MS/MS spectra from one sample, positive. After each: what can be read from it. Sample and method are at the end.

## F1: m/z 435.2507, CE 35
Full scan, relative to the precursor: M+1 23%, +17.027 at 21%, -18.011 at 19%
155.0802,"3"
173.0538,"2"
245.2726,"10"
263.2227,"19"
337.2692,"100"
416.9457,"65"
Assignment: Best ion formula, uncertain: C21H40O7P+. A better scan would help confirm this. Some main peaks are unassigned, so the spectrum may be mixed. Elutes at 34.0 min.

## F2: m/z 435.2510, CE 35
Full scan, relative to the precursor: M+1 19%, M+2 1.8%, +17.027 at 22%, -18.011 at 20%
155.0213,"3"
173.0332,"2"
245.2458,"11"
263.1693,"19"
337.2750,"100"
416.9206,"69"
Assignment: A weak lead: LPA 18:2, C21H39O7P, [M+H]+. A better scan would help confirm this. Elutes at 33.8 min.
Peak formulas, by exact mass: 245.2458: C15H33O2+ | 337.2750: C21H37O3+

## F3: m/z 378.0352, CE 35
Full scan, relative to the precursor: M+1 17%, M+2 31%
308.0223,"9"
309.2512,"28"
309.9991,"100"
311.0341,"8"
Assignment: Likely inorganic or metal-containing ion. A better scan would help confirm this. Elutes at 33.7 min.

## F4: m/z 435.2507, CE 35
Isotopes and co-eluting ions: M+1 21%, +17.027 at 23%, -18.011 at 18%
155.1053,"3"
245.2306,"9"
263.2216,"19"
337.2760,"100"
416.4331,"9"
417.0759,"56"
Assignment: Probably LPA 18:2, C21H39O7P, as [M+H]+. Elutes at 34.0 min.
Peak formulas, by exact mass: 263.2216: C14H31O4+ | 337.2760: C21H37O3+

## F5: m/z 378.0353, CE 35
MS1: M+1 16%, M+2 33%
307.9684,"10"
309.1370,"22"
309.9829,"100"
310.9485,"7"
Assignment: Likely inorganic or metal-containing ion. Elutes at 33.8 min.

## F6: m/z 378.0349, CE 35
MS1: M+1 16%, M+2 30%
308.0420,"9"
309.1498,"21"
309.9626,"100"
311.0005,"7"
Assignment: Likely inorganic or metal-containing ion. A better scan would help confirm this. Elutes at 33.9 min.

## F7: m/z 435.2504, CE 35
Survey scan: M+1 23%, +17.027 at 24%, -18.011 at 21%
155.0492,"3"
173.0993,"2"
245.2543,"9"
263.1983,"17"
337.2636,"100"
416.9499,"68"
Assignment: Best ion formula, uncertain: C21H40O7P+. A better scan would help confirm this. Some main peaks are unassigned, so the spectrum may be mixed. Elutes at 34.0 min.

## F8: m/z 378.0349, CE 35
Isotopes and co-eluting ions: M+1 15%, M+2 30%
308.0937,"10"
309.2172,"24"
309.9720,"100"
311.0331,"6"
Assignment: Likely inorganic or metal-containing ion. A better scan would help confirm this. Elutes at 34.0 min.

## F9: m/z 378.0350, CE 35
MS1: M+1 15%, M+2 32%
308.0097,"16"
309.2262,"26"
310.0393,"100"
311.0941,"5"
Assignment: Likely inorganic or metal-containing ion. A better scan would help confirm this. Elutes at 33.9 min.

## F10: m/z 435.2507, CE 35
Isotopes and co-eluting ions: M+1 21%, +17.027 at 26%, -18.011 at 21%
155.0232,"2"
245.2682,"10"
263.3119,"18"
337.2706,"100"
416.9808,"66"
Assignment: A weak lead: LPA 18:2, C21H39O7P, [M+H]+. A better scan would help confirm this. Elutes at 33.8 min.
Peak formulas, by exact mass: 337.2706: C21H37O3+

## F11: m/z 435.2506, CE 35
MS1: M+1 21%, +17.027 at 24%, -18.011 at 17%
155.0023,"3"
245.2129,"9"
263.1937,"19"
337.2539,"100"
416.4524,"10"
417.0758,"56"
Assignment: Best ion formula, uncertain: C21H40O7P+. A better scan would help confirm this. Some main peaks are unassigned, so the spectrum may be mixed. Elutes at 33.9 min.

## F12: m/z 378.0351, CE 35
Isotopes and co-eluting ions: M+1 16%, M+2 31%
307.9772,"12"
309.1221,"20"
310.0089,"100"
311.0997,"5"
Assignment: Likely inorganic or metal-containing ion. A better scan would help confirm this. Elutes at 34.0 min.

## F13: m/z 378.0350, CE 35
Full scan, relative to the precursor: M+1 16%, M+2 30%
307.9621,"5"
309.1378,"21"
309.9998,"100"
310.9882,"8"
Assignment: Likely inorganic or metal-containing ion. A better scan would help confirm this. Elutes at 33.8 min.

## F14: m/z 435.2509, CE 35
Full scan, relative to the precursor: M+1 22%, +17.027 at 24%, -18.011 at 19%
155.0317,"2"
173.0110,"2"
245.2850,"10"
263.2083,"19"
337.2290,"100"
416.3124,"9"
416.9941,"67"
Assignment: A weak lead: LPA 18:2, C21H39O7P, [M+H]+. A better scan would help confirm this. Elutes at 33.8 min.

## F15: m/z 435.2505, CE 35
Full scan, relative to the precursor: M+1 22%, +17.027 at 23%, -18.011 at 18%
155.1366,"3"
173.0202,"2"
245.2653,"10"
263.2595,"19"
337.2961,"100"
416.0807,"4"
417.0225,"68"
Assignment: Best ion formula, uncertain: C21H40O7P+. A better scan would help confirm this. Some main peaks are unassigned, so the spectrum may be mixed. Elutes at 33.9 min.

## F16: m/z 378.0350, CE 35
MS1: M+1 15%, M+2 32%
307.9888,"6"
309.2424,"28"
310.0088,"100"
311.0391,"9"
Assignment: Likely inorganic or metal-containing ion. A better scan would help confirm this. Elutes at 33.9 min.

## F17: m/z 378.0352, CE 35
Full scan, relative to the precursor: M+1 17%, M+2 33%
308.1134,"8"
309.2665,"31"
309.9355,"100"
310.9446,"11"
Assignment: Likely inorganic or metal-containing ion. Elutes at 33.7 min.

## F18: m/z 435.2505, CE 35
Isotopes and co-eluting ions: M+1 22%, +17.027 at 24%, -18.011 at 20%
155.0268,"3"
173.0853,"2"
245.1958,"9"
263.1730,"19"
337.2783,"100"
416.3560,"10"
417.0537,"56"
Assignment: Best ion formula, uncertain: C21H40O7P+. Some main peaks are unassigned, so the spectrum may be mixed. Elutes at 33.8 min.

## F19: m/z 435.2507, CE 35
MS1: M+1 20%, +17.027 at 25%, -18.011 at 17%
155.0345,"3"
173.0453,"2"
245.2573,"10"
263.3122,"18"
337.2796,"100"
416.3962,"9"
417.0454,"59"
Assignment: Best ion formula, uncertain: C21H40O7P+. Some main peaks are unassigned, so the spectrum may be mixed. Elutes at 33.7 min.

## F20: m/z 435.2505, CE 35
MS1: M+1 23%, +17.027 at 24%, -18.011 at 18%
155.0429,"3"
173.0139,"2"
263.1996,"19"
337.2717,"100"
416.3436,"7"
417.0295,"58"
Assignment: A weak lead: LPA 18:2, C21H39O7P, [M+H]+. A better scan would help confirm this. Elutes at 33.9 min.
Peak formulas, by exact mass: 263.1996: C17H27O2+ | 337.2717: C21H37O3+

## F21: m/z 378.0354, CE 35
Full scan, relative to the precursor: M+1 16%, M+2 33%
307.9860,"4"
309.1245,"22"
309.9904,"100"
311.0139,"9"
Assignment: Likely inorganic or metal-containing ion. A better scan would help confirm this. Elutes at 33.8 min.

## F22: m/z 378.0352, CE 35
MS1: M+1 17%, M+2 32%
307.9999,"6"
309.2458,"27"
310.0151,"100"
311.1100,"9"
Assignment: Likely inorganic or metal-containing ion. A better scan would help confirm this. Elutes at 34.0 min.

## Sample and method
Listed for the study as a whole: Jatropha curcas, blank sample
MS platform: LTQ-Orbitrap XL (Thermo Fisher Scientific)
This injection: dev stage: stage 3; organism: Jatropha curcas; tissue: fruit
Title: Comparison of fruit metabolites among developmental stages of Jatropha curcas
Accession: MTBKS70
